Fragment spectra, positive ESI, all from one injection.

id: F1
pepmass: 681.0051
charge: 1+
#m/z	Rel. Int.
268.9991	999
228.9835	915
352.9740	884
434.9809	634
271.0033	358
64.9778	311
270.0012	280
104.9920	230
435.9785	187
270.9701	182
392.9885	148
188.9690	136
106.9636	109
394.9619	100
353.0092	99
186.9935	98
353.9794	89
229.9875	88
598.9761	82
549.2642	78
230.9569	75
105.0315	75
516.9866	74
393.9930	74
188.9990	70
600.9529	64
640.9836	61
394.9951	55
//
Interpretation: Likely inorganic or metal-containing ion. (p = 0.80). Elutes at 837 s.

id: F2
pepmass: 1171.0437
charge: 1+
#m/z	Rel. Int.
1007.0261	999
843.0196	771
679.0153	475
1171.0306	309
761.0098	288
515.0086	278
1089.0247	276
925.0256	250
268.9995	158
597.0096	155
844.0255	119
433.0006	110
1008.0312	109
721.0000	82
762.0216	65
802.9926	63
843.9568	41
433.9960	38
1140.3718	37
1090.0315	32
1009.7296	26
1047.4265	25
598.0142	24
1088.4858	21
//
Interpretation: Reads as salt cluster ion (C28H42O28Na15+). (p = 0.93). Elutes at 832 s.

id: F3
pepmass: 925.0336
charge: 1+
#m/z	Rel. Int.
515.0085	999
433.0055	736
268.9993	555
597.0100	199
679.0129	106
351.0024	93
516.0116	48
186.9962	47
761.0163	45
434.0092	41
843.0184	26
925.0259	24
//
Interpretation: Reads as salt cluster ion (C22H33O22Na12+). This scan alone may not settle the call. (p = 0.75). Elutes at 830 s.

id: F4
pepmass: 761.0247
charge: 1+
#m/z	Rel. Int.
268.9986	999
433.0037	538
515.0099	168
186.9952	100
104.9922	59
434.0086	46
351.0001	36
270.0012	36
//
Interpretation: Reads as salt cluster ion (C18H27O18Na10+). (p = 0.63). Elutes at 842 s.

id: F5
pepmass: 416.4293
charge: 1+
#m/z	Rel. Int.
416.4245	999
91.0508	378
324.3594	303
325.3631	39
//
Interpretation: Ion formula C29H54N+; adduct and structure open. This scan alone may not settle the call. Elutes at 833 s.

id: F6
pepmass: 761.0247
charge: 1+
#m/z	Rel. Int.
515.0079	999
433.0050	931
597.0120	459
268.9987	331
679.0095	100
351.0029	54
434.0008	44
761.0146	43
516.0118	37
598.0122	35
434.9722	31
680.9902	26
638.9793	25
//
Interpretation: Reads as salt cluster ion (C18H27O18Na10+). (p = 0.86). Elutes at 842 s.

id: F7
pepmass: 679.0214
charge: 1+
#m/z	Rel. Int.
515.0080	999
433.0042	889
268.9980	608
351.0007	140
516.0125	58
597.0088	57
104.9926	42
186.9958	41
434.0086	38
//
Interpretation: Reads as salt cluster ion (C16H24O16Na9+). (p = 0.87). Elutes at 839 s.

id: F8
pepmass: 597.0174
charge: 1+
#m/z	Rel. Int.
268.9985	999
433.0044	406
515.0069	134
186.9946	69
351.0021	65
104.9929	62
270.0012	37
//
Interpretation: Reads as salt cluster ion (C14H21O14Na8+). (p = 0.87). Elutes at 838 s.

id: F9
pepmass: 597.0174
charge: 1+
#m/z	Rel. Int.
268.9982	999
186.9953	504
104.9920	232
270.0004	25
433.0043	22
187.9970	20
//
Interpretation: Reads as salt cluster ion (C14H21O14Na8+). (p = 0.94). Elutes at 838 s.

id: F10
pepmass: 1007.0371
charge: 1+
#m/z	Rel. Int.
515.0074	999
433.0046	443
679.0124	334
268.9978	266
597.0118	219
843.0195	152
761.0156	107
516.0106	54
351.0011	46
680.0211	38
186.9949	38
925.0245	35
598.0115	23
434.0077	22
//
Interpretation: Reads as salt cluster ion (C24H36O24Na13+). This scan alone may not settle the call. (p = 0.90). Elutes at 831 s.

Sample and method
MS platform: 6560 Q-TOF LC/MS
Study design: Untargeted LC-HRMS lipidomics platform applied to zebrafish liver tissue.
Run type: pooled QC
Data set: Lipidomics of zebrafish liver tissues
Accession: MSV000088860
